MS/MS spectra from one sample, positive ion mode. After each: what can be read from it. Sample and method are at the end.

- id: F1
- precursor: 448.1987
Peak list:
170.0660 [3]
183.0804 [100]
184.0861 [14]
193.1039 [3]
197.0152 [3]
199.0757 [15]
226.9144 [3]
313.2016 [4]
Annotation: Tentative composition C23H30NO8+. Class: Organooxygen compounds. Confidence 0.64. Observed at 2.8 min.
Fragment ions: 183.0804 C13H11O+; 199.0757 C13H11O2+

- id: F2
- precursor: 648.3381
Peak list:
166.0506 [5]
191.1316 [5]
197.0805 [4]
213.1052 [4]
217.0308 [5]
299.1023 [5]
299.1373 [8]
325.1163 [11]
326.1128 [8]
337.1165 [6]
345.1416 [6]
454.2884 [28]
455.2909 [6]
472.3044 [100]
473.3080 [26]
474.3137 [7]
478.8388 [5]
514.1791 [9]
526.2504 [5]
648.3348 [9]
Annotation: Ion C32H51NNaO11+, likely [M+Na]+ of C32H51NO11; structure open. Class: Steroids and steroid derivatives. This scan alone may not settle the call. Confidence 0.82. Observed at 4.4 min.
Fragment ions: 197.0805 C10H13O4+; 217.0308 C6H10NaO7+; 472.3044 C28H42NO5+ loss of C4H9NaO6; 648.3348 C32H51NNaO11+ precursor
Chance of each structure for C32H51NO11 [M+Na]+: Glycochenodeoxycholic acid 3-glucuronide, CC(CCC(=O)NCC(=O)O)C1CCC2C3C(O)CC4CC(OC5OC(C(=O)O)C(O)C(O)C5O)CCC4(C)C3CCC12C, p=11%; CC(CCC(=O)NCC(=O)O)C1CCC2C3CCC4CC(OC5OC(C(=O)O)C(O)C(O)C5O)CCC4(C)C3CC(O)C12C (in silico), p=8%; not listed, p=81%

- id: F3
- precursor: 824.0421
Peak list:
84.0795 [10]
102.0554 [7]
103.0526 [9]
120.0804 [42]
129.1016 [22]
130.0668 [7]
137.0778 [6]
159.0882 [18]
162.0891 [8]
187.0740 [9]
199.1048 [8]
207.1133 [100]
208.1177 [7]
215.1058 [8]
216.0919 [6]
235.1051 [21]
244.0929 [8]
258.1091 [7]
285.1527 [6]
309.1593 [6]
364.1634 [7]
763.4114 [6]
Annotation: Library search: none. No formula scored well. By mass alone: 120.0804 C8H10N+, 102.0554 C4H8NO2+, 84.0795 C5H10N+. Possible markers: 120.0804 (phenylalanine immonium). Observed at 5.2 min.

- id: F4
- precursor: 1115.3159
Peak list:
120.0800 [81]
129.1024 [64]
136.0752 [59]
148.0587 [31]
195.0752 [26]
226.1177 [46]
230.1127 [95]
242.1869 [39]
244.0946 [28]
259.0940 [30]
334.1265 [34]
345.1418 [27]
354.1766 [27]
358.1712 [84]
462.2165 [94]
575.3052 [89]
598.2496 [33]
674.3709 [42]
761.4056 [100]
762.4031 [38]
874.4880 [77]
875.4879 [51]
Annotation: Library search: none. No formula scored well. By mass alone: 129.1024 C6H13N2O+, 120.0800 C8H10N+. Possible markers: 120.0800 (phenylalanine immonium). Observed at 5.2 min.

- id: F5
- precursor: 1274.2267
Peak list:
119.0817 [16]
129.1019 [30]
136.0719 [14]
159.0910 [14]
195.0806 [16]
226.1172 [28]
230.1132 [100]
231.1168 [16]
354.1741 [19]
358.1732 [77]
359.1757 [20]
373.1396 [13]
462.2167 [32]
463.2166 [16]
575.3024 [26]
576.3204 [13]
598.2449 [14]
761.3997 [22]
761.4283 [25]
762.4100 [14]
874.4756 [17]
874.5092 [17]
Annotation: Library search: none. No formula scored well. By mass alone: 159.0910 C10H11N2+, 129.1019 C6H13N2O+. Observed at 5.2 min.

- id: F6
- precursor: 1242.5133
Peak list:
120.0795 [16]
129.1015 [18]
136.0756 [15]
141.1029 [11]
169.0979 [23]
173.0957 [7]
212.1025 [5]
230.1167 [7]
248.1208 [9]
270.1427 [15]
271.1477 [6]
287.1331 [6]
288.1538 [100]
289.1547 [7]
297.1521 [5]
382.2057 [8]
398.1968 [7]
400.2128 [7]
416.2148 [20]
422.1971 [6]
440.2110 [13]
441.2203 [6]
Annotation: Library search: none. No formula scored well. By mass alone: 136.0756 C8H10NO+, 120.0795 C8H10N+. Possible markers: 136.0756 (tyrosine immonium), 120.0795 (phenylalanine immonium). Observed at 5.7 min.

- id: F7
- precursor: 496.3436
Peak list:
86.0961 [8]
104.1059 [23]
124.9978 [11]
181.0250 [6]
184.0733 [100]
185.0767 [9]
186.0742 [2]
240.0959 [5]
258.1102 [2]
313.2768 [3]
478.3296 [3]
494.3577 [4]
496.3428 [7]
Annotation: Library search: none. No formula scored well. By mass alone: 104.1059 C5H14NO+, 86.0961 C5H12N+. Possible markers: 104.1059 (choline). Observed at 7.0 min.

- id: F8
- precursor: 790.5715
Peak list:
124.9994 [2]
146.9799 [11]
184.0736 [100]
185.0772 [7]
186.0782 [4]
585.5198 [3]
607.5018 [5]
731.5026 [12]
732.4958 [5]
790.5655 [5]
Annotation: Tentative composition C44H82NNaO7P+. Class: Glycerophospholipids. Confidence 0.74. Observed at 8.3 min.

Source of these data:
Source: Homo sapiens
MS platform: maXis
Material: plasma
Dataset: S aureus infection biomarkers
